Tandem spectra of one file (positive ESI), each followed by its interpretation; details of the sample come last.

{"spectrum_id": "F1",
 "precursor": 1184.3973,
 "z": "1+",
 "peakList": [[85.029,9.3,"C4H5O2+"],[107.049,8.0,"C7H7O+"],[199.076,3.4],[215.070,9.5,"C13H11O3+"],[229.086,24.0,"C14H13O3+"],[453.134,5.1,"C28H21O6+"],[463.116,4.3,"C29H19O6+"],[465.134,8.4,"C29H21O6+"],[481.126,6.4],[493.129,18.3,"C30H21O7+"],[569.157,6.8],[575.171,12.2],[587.170,100.0],[611.171,6.7],[629.179,4.5],[653.179,4.7],[681.211,77.0],[705.216,4.2],[723.219,3.2],[747.221,3.6],[749.222,10.9,"C42H37O13+"],[843.264,18.1,"C48H43O14+"]]}
Call: Composition C60H66NO24+; not identified further. Class: 2-arylbenzofuran flavonoids. Estimated probability 0.91. RT = 121 s

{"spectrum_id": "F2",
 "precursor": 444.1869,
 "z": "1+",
 "peakList": [[132.066,19.7,"C5H10NO3+"],[151.075,100.0,"C9H11O2+"],[200.228,3.0],[224.791,3.2],[231.905,3.6],[248.128,4.9,"C14H18NO3+"],[282.134,11.4,"C14H20NO5+"],[444.189,12.3,"C20H30NO10+ (precursor)"]]}
Call: Best ion formula, uncertain: C20H30NO10+. This ion alone may not settle the call. Estimated probability 0.68. RT = 196 s

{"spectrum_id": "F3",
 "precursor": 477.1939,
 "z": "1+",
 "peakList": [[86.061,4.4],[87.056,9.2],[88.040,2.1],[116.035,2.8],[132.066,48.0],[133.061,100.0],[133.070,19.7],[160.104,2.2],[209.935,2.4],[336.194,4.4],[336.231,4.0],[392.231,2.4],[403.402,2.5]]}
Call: Small ions: 132.066 C5H10NO3+, 87.056 C3H7N2O+. RT = 109 s

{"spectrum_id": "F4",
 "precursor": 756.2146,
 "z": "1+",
 "peakList": [[82.875,4.9],[177.219,3.3],[289.845,3.5],[309.064,4.2],[317.375,3.4],[336.116,7.5],[336.154,4.3],[336.238,3.5],[404.113,23.6,"C23H18NO6+"],[432.107,93.7,"C24H18NO7+"],[549.149,3.8],[594.160,100.0,"C30H28NO12+"],[745.938,5.4],[756.214,20.1,"C36H38NO17+ (precursor)"]]}
Call: Best ion formula, uncertain: C36H38NO17+. Estimated probability 0.71. RT = 145 s

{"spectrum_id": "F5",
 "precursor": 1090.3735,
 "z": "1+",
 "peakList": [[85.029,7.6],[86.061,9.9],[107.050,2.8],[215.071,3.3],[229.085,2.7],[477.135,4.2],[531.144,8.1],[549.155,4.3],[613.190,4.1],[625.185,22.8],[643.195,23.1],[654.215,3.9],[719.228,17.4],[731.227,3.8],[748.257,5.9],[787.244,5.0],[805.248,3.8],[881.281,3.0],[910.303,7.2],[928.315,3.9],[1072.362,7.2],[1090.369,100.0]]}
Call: Precursor loses H2O to 1072.362. Small ions: 107.050 C7H7O+, 86.061 C4H8NO+, 85.029 C4H5O2+. RT = 117 s

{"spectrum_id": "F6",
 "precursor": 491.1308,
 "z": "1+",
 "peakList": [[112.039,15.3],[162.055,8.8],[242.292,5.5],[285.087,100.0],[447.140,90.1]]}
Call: Precursor loses CO2 to 447.140. Small ions: 112.039 C5H6NO2+. Formula candidates: C22H23N2O11+, score 0.31. RT = 134 s

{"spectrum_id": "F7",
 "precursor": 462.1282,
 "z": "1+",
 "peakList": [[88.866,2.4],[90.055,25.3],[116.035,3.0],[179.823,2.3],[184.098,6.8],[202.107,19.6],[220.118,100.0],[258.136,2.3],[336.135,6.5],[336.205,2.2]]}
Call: Small ions: 90.055 C3H8NO2+. Formula candidates: C22H21N3NaO7+, score 0.09. RT = 168 s

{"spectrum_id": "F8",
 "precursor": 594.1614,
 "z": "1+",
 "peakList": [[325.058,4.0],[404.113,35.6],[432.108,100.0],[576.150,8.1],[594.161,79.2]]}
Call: Precursor loses C6H10O5 to 432.108. Formula candidates: C30H28NO12+, score 0.85. Under C30H28NO12+: assigned ions: 576.150 C30H26NO11+, 432.108 C24H18NO7+, 404.113 C23H18NO6+. RT = 135 s

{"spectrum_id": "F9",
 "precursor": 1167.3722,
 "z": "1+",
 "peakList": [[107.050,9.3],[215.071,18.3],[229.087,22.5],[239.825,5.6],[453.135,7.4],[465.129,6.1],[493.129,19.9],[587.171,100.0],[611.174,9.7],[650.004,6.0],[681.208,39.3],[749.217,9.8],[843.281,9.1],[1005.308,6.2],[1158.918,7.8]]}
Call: Composition C60H63O24+; not identified further. Some main peaks are unassigned, so the spectrum may be mixed. RT = 118 s

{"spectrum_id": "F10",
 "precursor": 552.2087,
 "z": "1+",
 "peakList": [[74.072,2.7],[86.061,8.8,"C4H8NO+"],[137.060,14.1,"C8H9O2+"],[177.054,7.7,"C10H9O3+"],[195.066,6.2,"C10H11O4+"],[206.082,4.4,"C11H12NO3+"],[207.065,15.8,"C11H11O4+"],[224.071,7.0,"C14H10NO2+"],[224.092,100.0,"C11H14NO4+"],[318.991,3.3],[336.066,3.2],[336.108,7.6,"C16H18NO7+"],[336.150,9.2],[343.116,7.6],[372.143,6.0,"C20H22NO6+"],[386.143,6.3],[390.156,20.9,"C20H24NO7+"],[429.014,3.2],[476.428,3.8],[552.208,15.5,"C26H34NO12+ (precursor)"]]}
Call: C26H34NO12+; most likely C26H33NO12 as [M+H]+. No structure assigned. Estimated probability 0.75. RT = 152 s

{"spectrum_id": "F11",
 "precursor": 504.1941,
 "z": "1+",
 "peakList": [[71.050,20.1,"C4H7O+"],[83.050,11.2,"C5H7O+"],[85.029,50.1,"C4H5O2+"],[86.061,8.0],[86.990,4.9],[93.996,5.4],[111.044,14.9,"C6H7O2+"],[129.055,35.4,"C6H9O3+"],[132.066,100.0],[147.065,17.7,"C6H11O4+"],[169.205,5.5],[171.065,11.9,"C8H11O4+"],[206.046,15.4],[209.043,5.9],[211.176,6.3],[241.070,7.5,"C11H13O6+"],[259.081,27.9,"C11H15O7+"],[305.087,35.0],[345.730,5.4]]}
Call: Composition C18H34NO15+; not identified further. A better scan would help confirm this. Estimated probability 0.92. RT = 113 s

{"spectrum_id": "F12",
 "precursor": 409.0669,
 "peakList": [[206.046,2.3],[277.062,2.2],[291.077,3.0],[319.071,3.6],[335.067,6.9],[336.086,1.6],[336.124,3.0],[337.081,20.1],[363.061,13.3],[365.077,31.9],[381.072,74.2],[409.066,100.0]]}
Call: Precursor loses CO to 381.072, CO2 to 365.077, CH2O2 to 363.061. Formula candidates: C20H13N2O8+, score 0.64; C17H19ClNaO8+, score 0.22. The first would be C20H12N2O8 as [M+H]+. Under C20H13N2O8+: peaks explained: 381.072 C19H13N2O7+, 365.077 C19H13N2O6+, 363.061 C19H11N2O6+, 337.081 C18H13N2O5+, 335.067 C18H11N2O5+, 319.071 C18H11N2O4+, 291.077 C17H11N2O3+. RT = 182 s

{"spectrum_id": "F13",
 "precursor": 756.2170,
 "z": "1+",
 "peakList": [[325.058,3.9],[404.113,18.4,"C23H18NO6+"],[432.108,98.0,"C24H18NO7+"],[576.152,6.2,"C30H26NO11+"],[594.160,100.0,"C30H28NO12+"],[706.368,2.0],[756.214,23.3,"C36H38NO17+ (precursor)"]]}
Call: Best ion formula, uncertain: C36H38NO17+. Estimated probability 0.71. RT = 116 s

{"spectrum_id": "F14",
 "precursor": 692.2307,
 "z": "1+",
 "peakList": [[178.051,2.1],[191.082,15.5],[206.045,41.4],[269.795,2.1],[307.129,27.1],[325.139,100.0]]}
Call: Formula candidates: C31H38N3O15+, score 0.16. RT = 191 s

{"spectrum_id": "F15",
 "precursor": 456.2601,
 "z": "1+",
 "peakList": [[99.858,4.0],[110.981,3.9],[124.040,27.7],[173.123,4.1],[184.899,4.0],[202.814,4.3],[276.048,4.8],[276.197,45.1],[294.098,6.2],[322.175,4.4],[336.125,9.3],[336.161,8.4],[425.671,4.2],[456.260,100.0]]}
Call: Precursor loses C6H12O6 to 276.197. Small ions: 124.040 C6H6NO2+. RT = 138 s

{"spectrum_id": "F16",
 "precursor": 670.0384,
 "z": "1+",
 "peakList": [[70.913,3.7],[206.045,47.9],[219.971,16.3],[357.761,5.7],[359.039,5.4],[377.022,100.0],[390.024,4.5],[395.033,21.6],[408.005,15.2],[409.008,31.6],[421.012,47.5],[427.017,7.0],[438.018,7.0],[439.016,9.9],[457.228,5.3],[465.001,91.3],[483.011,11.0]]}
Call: Formula candidates: C21H20NO24+, score 0.49. RT = 180 s

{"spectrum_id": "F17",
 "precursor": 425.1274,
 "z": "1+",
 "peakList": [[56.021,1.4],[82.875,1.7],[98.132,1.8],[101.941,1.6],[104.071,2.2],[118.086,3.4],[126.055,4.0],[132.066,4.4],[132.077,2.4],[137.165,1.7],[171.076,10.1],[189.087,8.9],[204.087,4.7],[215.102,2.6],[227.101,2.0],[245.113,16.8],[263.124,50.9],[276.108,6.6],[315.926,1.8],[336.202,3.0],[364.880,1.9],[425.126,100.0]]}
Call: Composition C14H26NaO13+; not identified further. This ion alone may not settle the call. RT = 110 s

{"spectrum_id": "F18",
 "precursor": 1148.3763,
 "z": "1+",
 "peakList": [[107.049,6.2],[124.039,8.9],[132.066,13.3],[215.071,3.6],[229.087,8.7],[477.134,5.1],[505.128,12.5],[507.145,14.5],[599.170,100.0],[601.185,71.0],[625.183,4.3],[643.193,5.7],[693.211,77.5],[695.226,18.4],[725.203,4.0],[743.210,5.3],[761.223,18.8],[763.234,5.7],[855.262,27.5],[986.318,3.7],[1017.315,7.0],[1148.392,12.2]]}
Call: Small ions: 132.066 C5H10NO3+, 107.049 C7H7O+. RT = 117 s

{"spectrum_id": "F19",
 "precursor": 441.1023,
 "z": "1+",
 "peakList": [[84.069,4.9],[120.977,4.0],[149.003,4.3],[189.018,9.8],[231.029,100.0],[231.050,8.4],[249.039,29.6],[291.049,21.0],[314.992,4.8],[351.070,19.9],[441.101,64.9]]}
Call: Formula candidates: C13H22N4O11P+, score 0.42. RT = 109 s

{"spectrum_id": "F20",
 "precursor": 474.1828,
 "peakList": [[66.937,2.6],[86.061,6.7,"C4H8NO+"],[116.071,19.3,"C5H10NO2+"],[118.088,2.6],[121.961,2.9],[132.066,100.0,"C5H10NO3+"],[134.082,3.7],[146.081,23.4,"C6H12NO3+"],[148.060,3.7],[176.090,4.2],[272.803,3.3]]}
Call: Best ion formula, uncertain: C17H32NO14+. Estimated probability 0.65. RT = 111 s.
Structure candidates for C17H31NO14 [M+H]+, most likely first: 0.04 OCC1OC(OC2C(CO)OC(OC3C(O)CNOC3CO)C(O)C2O)C(O)C(O)C1O; 0.04 OCC1ONCC(OC2OC(CO)C(O)C(OC3OC(CO)C(O)C(O)C3O)C2O)C1O; 0.03 CC(CO)(OCC1OC(OC2OC(CO)C(O)C(O)C2O)C(O)C(O)C1O)C(N)C(=O)O (in silico); 0.89 not listed

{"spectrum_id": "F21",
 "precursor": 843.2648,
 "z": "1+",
 "peakList": [[85.029,16.1,"C4H5O2+"],[107.049,41.3,"C7H7O+"],[199.076,7.5,"C13H11O2+"],[215.071,29.3,"C13H11O3+"],[227.072,5.6],[229.087,32.5,"C14H13O3+"],[297.278,5.0],[356.826,5.2],[359.088,5.6],[371.092,6.0,"C23H15O5+"],[396.272,5.1],[453.136,6.2,"C28H21O6+"],[463.114,6.1],[465.132,17.8,"C29H21O6+"],[475.115,8.4],[477.136,7.1,"C30H21O6+"],[481.125,19.1],[493.126,41.6,"C30H21O7+"],[569.155,8.9],[575.169,13.3,"C35H27O8+"],[587.171,100.0,"C36H27O8+"],[681.213,26.7,"C42H33O9+"]]}
Call: Tentatively OCC1OC(Oc2cc(O)c3c(c2)C2C(c4ccc(O)cc4)c4c(O)cc(O)cc4C4c5c(cc(O)cc5C2C3c2ccc(O)cc2)OC4c2ccc(O)cc2)C(O)C(O)C1O or a related isomer (C48H42O14, [M+H]+). Estimated probability 0.52. RT = 118 s

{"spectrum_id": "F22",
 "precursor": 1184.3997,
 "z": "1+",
 "peakList": [[85.029,9.8,"C4H5O2+"],[107.049,8.7,"C7H7O+"],[168.171,5.0],[215.070,7.3,"C13H11O3+"],[229.087,19.1,"C14H13O3+"],[306.060,5.2,"C14H12NO7+"],[336.150,7.2],[336.191,9.8],[453.132,7.4,"C28H21O6+"],[465.132,5.9,"C29H21O6+"],[493.130,17.6,"C30H21O7+"],[569.158,6.6],[575.174,9.4],[587.169,100.0],[611.165,4.9],[629.177,7.2],[649.922,5.3],[681.210,67.7],[730.074,5.3,"C27H24NO23+"],[745.864,7.1],[749.227,11.8],[843.259,22.1]]}
Call: Composition C60H66NO24+; not identified further. Class: 2-arylbenzofuran flavonoids. Estimated probability 0.91. RT = 174 s

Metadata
Organism: Welwitschia mirabilis
MS platform: Orbitrap Fusion
Material: leaf
Setting: botanical garden, adult live plants
Study: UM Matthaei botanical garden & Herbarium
Tags: Plant peptides
